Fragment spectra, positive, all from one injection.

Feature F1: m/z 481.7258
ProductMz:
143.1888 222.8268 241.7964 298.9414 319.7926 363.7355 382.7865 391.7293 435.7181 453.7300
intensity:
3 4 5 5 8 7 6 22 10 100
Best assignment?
Reads as inorganic or metal-containing ion. Confidence 0.80. CE 20.

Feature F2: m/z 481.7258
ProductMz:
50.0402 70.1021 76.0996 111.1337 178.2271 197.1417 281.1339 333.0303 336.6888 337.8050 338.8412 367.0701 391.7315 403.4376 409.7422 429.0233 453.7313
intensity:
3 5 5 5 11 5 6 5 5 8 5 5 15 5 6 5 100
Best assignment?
Reads as inorganic or metal-containing ion. This scan alone may not settle the call. Confidence 0.78. CE 20.

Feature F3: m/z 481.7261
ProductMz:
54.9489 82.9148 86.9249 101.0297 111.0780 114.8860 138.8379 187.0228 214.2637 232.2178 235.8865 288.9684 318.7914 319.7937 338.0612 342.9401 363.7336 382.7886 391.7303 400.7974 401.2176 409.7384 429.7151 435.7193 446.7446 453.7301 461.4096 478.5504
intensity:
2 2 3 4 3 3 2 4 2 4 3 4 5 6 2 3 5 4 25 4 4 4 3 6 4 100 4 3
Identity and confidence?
Reads as inorganic or metal-containing ion. Confidence 0.80. CE 20.

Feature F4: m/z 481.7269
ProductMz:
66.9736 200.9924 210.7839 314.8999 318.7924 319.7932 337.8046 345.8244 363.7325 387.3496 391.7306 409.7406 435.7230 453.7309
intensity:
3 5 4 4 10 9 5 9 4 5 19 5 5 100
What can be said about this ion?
Reads as inorganic or metal-containing ion. Confidence 0.80. CE 20.

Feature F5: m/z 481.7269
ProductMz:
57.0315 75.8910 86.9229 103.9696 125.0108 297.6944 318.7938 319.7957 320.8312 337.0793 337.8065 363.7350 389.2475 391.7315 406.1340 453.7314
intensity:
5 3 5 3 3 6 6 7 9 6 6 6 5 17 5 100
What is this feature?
Reads as inorganic or metal-containing ion. Confidence 0.80. CE 20.

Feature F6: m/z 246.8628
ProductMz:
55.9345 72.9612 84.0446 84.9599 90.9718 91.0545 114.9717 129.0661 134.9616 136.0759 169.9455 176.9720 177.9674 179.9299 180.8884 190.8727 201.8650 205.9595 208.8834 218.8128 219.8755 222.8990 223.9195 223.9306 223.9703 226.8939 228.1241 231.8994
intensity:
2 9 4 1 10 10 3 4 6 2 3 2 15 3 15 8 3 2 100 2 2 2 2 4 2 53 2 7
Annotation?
Reads as inorganic or metal-containing ion. Confidence 0.80. CE 30.

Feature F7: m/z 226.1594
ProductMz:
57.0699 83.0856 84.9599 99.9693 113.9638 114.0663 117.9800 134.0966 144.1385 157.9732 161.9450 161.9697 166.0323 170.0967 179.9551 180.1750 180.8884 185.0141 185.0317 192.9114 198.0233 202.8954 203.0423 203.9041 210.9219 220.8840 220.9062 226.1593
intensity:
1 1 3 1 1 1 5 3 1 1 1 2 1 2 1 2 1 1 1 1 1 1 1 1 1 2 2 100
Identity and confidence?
Best ion formula, uncertain: C16H20N+. The call may need more than this one scan. CE 25.

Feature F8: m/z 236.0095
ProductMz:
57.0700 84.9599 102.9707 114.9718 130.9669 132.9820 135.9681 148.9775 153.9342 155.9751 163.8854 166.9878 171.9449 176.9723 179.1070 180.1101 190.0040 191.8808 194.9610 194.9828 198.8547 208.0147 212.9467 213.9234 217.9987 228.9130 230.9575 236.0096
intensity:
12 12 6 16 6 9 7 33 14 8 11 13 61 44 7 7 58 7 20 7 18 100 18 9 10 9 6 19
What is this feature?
Reads as inorganic or metal-containing ion. Confidence 0.80. CE 25.

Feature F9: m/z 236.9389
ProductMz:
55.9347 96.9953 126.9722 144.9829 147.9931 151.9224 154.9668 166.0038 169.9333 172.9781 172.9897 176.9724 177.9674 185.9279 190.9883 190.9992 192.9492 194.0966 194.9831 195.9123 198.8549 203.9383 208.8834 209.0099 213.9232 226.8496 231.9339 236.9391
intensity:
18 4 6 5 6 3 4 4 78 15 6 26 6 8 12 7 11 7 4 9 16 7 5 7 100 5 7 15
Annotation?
Reads as inorganic or metal-containing ion. Confidence 0.65. CE 25.

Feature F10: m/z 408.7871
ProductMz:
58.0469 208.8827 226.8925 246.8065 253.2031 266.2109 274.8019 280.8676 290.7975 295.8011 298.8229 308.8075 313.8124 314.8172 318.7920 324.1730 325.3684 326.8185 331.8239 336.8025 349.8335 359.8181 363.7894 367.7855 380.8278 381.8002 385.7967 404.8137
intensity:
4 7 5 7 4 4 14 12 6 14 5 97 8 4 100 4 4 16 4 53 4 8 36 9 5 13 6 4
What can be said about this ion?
Reads as inorganic or metal-containing ion. Confidence 0.80. CE 25.

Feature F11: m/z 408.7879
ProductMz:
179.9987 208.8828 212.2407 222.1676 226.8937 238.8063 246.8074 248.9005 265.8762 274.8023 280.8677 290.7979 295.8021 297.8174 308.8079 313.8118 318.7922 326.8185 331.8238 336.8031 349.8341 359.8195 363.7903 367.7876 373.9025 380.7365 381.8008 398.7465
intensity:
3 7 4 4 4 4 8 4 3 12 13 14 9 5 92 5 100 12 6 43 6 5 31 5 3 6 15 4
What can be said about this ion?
Reads as inorganic or metal-containing ion. Confidence 0.80. CE 25.

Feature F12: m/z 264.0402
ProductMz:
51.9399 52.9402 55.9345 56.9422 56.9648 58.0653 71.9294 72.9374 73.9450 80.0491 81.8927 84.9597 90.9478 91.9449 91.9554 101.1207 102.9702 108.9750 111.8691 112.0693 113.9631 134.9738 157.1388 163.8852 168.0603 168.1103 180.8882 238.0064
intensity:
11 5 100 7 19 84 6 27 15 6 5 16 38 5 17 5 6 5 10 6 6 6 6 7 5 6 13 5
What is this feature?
Reads as inorganic or metal-containing ion. Confidence 0.80. CE 80.

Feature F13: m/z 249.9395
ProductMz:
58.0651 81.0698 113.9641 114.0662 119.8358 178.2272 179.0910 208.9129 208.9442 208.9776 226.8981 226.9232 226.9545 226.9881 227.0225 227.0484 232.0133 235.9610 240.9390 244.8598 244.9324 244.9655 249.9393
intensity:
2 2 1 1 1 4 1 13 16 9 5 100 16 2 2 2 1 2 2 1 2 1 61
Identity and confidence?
Reads as inorganic or metal-containing ion. Confidence 0.80. CE 10.

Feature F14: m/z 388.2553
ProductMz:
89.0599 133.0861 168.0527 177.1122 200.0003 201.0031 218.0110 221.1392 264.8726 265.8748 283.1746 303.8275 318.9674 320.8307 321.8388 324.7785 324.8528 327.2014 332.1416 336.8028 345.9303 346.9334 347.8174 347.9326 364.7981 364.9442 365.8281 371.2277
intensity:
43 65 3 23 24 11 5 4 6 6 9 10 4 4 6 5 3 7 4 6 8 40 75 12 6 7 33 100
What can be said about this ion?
Likely Octaethylene glycol, OCCOCCOCCOCCOCCOCCOCCOCCO (C16H34O9, [M+NH4]+). Confidence 0.80. CE 20.
Fragment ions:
  89.0599 C4H9O2+
  133.0861 C6H13O3+
  177.1122 C8H17O4+
  283.1746 C12H27O7+
  327.2014 C14H31O8+
  371.2277 C16H35O9+
Possible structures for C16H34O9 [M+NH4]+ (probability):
  Octaethylene glycol, OCCOCCOCCOCCOCCOCCOCCOCCO, p=80%
  not listed, p=20%

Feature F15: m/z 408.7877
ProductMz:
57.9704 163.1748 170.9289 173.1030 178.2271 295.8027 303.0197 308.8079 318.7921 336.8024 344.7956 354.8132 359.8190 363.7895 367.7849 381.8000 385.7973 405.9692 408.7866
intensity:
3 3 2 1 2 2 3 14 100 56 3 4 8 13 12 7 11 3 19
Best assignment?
Reads as inorganic or metal-containing ion. Confidence 0.80. CE 20.

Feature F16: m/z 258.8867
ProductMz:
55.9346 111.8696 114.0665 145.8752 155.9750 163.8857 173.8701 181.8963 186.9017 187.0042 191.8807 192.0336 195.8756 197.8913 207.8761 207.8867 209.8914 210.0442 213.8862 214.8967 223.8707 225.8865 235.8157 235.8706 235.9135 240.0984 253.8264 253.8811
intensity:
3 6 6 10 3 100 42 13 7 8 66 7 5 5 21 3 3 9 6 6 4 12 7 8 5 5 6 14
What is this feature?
Reads as inorganic or metal-containing ion. This scan alone may not settle the call. Confidence 0.78. CE 30.

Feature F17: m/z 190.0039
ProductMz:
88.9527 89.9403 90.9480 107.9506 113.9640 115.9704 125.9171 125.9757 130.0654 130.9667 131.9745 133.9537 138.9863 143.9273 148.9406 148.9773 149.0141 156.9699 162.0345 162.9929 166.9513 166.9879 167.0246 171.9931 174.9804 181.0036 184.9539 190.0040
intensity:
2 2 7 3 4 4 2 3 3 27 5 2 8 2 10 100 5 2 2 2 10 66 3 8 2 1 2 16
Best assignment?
Reads as inorganic or metal-containing ion. Confidence 0.80. CE 25.

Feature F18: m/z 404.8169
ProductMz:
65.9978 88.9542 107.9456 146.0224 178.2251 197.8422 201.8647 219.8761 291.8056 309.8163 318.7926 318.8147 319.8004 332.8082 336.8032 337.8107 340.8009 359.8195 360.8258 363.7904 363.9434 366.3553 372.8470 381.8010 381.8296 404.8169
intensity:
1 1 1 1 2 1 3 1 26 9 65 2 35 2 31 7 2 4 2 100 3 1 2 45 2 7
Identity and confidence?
Reads as inorganic or metal-containing ion. Confidence 0.80. CE 25.

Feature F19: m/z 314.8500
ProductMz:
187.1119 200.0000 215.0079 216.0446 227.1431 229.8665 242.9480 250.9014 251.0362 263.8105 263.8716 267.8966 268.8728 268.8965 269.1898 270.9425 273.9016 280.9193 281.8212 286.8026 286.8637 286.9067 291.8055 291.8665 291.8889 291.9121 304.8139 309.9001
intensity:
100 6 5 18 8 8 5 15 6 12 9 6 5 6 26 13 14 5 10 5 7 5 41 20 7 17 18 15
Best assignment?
Reads as inorganic or metal-containing ion. Confidence 0.80. CE 20.

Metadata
Study organism: Homo sapiens
Project: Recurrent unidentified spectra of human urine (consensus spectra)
